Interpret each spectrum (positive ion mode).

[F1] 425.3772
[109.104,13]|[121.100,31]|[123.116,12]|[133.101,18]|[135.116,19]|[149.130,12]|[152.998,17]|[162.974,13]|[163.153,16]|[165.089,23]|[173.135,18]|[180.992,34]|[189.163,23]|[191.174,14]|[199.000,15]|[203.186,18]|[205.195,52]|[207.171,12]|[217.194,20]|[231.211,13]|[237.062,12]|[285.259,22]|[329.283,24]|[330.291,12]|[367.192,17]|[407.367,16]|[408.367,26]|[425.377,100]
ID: Composition C30H49O+; not identified further. Eluted at 9.3 min.

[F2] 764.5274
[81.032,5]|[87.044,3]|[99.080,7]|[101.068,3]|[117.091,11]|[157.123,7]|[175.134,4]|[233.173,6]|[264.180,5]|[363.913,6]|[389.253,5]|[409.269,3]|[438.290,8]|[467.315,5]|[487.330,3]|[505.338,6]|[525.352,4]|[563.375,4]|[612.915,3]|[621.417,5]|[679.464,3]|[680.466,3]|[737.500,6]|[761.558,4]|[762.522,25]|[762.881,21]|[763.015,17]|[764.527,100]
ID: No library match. Formula: undetermined. Small ions: 99.080 C6H11O+, 87.044 C4H7O2+. Eluted at 9.3 min.

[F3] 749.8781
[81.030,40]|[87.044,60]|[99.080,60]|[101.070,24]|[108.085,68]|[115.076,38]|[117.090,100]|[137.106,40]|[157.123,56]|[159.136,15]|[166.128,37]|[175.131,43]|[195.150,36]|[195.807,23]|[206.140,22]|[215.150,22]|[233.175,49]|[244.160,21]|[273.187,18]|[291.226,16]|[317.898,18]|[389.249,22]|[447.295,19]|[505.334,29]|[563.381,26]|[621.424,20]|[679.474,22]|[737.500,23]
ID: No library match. Formula: undetermined. Small ions: 157.123 C9H17O2+, 115.076 C6H11O2+, 101.070 C4H9N2O+, 87.044 C4H7O2+. Eluted at 9.3 min.

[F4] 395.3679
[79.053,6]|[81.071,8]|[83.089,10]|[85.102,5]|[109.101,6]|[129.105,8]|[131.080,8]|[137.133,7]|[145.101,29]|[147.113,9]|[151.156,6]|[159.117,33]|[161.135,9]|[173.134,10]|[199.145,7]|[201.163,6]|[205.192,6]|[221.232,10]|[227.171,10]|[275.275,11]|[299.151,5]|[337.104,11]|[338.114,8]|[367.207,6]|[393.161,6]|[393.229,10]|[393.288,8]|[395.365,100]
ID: Tentative composition C29H47+. Eluted at 9.3 min.

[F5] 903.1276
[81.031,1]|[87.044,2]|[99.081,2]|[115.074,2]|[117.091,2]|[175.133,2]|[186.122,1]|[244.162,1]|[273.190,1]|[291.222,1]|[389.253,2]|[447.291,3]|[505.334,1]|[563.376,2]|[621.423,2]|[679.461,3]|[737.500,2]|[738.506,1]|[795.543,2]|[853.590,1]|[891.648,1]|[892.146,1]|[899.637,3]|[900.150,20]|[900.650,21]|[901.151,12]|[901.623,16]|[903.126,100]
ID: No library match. Formula: undetermined. Small ions: 99.081 C6H11O+, 87.044 C4H7O2+. Eluted at 9.3 min.

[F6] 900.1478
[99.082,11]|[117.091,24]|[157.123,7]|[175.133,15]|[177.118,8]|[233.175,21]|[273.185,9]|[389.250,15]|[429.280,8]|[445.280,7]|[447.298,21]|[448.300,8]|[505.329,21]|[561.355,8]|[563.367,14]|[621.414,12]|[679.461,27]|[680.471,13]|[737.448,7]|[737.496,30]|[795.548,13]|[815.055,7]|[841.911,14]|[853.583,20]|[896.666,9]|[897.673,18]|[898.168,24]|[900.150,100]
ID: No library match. Formula: undetermined. Small ions: 157.123 C9H17O2+, 117.091 C6H13O2+. Eluted at 9.3 min.

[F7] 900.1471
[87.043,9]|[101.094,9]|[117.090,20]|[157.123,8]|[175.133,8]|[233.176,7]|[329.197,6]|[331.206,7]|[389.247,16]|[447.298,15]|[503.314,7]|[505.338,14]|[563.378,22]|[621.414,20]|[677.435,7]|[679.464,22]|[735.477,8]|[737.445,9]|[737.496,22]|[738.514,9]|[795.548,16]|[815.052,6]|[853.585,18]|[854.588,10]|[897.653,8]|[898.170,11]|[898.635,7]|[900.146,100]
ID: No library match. Formula: undetermined. Small ions: 157.123 C9H17O2+, 87.043 C4H7O2+. Eluted at 9.3 min.

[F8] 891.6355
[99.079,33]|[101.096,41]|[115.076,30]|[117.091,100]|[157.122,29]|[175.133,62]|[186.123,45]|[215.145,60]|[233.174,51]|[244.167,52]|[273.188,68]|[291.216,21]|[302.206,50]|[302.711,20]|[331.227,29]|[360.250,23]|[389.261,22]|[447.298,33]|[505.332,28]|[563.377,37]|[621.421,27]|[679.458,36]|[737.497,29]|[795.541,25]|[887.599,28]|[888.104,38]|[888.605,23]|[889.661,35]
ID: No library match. Formula: undetermined. Small ions: 117.091 C6H13O2+, 115.076 C6H11O2+. Eluted at 9.3 min.

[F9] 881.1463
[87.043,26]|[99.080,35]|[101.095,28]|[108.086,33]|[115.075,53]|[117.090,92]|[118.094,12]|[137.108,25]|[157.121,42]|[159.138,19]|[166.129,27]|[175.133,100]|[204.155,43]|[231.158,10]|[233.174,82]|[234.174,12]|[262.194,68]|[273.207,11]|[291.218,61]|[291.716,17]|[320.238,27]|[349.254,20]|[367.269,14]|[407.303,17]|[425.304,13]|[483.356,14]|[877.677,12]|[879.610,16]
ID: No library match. Formula: undetermined. Small ions: 159.138 C9H19O2+, 137.108 C8H13N2+, 99.080 C6H11O+, 87.043 C4H7O2+. Eluted at 9.3 min.

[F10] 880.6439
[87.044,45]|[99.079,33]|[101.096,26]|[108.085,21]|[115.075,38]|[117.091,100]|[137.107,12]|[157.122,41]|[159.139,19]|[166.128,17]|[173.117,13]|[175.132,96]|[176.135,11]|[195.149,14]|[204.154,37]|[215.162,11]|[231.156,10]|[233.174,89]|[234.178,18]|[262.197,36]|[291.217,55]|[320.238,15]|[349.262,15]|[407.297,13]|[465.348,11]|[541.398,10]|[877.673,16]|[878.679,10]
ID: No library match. Formula: undetermined. Small ions: 159.139 C9H19O2+, 137.107 C8H13N2+, 87.044 C4H7O2+. Eluted at 9.4 min.

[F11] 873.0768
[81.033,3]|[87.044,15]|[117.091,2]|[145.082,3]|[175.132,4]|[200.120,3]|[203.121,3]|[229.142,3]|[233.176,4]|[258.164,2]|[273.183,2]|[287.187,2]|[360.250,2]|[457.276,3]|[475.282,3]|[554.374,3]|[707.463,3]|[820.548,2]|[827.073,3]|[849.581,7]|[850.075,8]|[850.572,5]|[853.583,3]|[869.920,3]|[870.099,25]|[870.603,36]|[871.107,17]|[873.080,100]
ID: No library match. Formula: undetermined. Small ions: 117.091 C6H13O2+, 87.044 C4H7O2+. Eluted at 9.4 min.

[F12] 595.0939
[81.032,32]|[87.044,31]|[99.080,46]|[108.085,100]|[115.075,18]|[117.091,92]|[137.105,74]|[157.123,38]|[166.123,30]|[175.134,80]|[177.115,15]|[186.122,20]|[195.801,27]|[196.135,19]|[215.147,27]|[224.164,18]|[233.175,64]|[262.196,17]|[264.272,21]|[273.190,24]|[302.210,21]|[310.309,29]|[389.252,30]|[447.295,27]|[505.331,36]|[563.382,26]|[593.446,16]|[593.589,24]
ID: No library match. Formula: undetermined. Small ions: 166.123 C10H16NO+, 117.091 C6H13O2+, 87.044 C4H7O2+. Eluted at 9.4 min.

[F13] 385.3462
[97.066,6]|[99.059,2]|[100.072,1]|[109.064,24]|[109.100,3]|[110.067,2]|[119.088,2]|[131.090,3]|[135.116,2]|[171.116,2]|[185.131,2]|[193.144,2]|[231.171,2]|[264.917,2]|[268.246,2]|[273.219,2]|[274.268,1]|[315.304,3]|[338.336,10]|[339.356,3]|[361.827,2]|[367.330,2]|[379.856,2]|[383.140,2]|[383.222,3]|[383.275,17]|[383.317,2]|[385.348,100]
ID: Composition C27H45O+; not identified further. Eluted at 9.4 min.

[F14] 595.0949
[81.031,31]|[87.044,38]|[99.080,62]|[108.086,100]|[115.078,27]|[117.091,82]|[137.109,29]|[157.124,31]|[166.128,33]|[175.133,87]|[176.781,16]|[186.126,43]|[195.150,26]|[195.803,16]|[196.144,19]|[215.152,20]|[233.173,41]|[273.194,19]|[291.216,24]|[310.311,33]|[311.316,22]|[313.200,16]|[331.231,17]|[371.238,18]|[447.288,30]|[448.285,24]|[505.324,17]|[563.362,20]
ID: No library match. Formula: undetermined. Small ions: 117.091 C6H13O2+, 87.044 C4H7O2+. Eluted at 9.4 min.

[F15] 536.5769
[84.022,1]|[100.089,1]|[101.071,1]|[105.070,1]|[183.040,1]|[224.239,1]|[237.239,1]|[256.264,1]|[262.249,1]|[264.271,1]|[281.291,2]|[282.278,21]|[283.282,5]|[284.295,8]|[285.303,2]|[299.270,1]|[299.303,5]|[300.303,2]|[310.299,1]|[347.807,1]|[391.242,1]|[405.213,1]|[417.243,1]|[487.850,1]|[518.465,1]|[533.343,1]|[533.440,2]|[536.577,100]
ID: Tentative composition C36H74NO+. A better scan would help confirm this. Estimated probability 0.80. Eluted at 9.4 min.
Chance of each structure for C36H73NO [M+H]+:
- N-octadecyloctadecanamide, CCCCCCCCCCCCCCCCCCNC(=O)CCCCCCCCCCCCCCCCC: 0.15
- N-octadecyloctadecan-1-imine oxide, CCCCCCCCCCCCCCCCCC=[N+]([O-])CCCCCCCCCCCCCCCCCC: 0.04
- none of these: 0.81
Fragment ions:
- 256.264 = C16H34NO+
- 282.278 = C18H36NO+
- 284.295 = C18H38NO+
- 536.577 = C36H74NO+ precursor

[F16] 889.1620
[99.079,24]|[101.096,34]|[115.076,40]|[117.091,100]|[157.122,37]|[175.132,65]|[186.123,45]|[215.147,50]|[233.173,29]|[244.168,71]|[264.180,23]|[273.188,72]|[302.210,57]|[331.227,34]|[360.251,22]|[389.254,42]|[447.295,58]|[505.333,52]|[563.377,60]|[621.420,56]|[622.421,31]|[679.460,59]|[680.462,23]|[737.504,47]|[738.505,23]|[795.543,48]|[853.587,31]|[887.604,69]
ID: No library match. Formula: undetermined. Small ions: 115.076 C6H11O2+. Eluted at 9.4 min.

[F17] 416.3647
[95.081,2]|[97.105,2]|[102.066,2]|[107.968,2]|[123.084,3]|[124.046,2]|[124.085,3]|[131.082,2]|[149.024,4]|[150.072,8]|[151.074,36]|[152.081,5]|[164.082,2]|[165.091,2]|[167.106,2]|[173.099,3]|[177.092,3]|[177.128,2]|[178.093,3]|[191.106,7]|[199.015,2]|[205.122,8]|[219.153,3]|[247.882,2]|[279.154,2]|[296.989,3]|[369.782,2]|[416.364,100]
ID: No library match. Formula: undetermined. Small ions: 152.081 C7H10N3O+, 102.066 C3H8N3O+. Eluted at 9.4 min.

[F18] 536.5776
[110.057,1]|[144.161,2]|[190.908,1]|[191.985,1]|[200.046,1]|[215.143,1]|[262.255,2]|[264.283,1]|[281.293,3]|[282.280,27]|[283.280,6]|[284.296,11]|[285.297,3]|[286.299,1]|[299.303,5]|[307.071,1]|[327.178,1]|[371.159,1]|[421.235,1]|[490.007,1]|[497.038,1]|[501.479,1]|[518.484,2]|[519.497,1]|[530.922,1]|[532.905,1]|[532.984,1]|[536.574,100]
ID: Tentative composition C36H74NO+. A better scan would help confirm this. Estimated probability 0.80. Eluted at 9.4 min.
Chance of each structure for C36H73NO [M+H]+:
- N-octadecyloctadecanamide, CCCCCCCCCCCCCCCCCCNC(=O)CCCCCCCCCCCCCCCCC: 0.15
- N-octadecyloctadecan-1-imine oxide, CCCCCCCCCCCCCCCCCC=[N+]([O-])CCCCCCCCCCCCCCCCCC: 0.04
- none of these: 0.81
Fragment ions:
- 282.280 = C18H36NO+
- 284.296 = C18H38NO+
- 536.574 = C36H74NO+ precursor

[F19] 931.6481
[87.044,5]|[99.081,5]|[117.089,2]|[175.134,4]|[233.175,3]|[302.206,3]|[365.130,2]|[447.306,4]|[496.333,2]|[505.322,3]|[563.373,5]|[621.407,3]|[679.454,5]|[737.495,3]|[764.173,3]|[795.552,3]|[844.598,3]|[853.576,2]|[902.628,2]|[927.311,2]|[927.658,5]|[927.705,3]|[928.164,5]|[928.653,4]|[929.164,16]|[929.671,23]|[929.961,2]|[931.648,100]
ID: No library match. Formula: undetermined. Small ions: 99.081 C6H11O+, 87.044 C4H7O2+. Eluted at 9.5 min.

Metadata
Species: Homo sapiens
MS platform: maXis
Material: feces
Data set: Danone fermentation study
